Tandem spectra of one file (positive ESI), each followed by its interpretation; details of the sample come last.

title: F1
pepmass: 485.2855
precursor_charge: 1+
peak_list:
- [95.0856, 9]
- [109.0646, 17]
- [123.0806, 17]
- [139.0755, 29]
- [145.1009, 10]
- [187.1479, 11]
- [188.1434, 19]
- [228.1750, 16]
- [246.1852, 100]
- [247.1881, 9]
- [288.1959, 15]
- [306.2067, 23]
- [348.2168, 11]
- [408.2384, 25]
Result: Likely formula C24H37NO8 ([M+NH4]+, ion C24H41N2O8+). Retention 5.3 min.
Peak assignments: 95.0856 C7H11+ | 109.0646 C7H9O+ | 123.0806 C8H11O+ | 139.0755 C8H11O2+ | 145.1009 C11H13+ | 187.1479 C14H19+ | 188.1434 C13H18N+ | 228.1750 C16H22N+ | 246.1852 C16H24NO+ | 288.1959 C18H26NO2+ | 306.2067 C18H28NO3+ | 348.2168 C20H30NO4+ | 408.2384 C22H34NO6+ (loss of C2H7NO2)

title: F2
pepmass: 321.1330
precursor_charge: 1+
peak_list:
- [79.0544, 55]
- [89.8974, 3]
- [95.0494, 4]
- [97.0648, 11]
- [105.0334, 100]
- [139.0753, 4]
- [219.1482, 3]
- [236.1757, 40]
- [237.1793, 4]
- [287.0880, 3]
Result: Likely formula C17H20O6 ([M+H]+, ion C17H21O6+). Likely class: Benzene and substituted derivatives. Retention 5.3 min.
Peak assignments: 79.0544 C6H7+ | 95.0494 C6H7O+ | 97.0648 C6H9O+ | 105.0334 C7H5O+ | 139.0753 C8H11O2+

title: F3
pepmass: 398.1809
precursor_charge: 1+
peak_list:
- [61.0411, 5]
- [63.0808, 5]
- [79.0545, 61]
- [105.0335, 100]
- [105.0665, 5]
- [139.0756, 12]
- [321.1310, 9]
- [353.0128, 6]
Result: Tentative composition C19H28NO8+. Likely class: Benzene and substituted derivatives. Retention 5.3 min.
Peak assignments: 79.0545 C6H7+ | 105.0335 C7H5O+ | 139.0756 C8H11O2+

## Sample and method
Organism or sample type: Mus musculus
Instrument: Q Exactive
Preparation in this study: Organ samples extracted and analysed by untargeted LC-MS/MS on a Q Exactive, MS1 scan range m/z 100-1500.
Material: blood
Sex: female
Title: ABX 3D Mouse Plates 22-28
Accession: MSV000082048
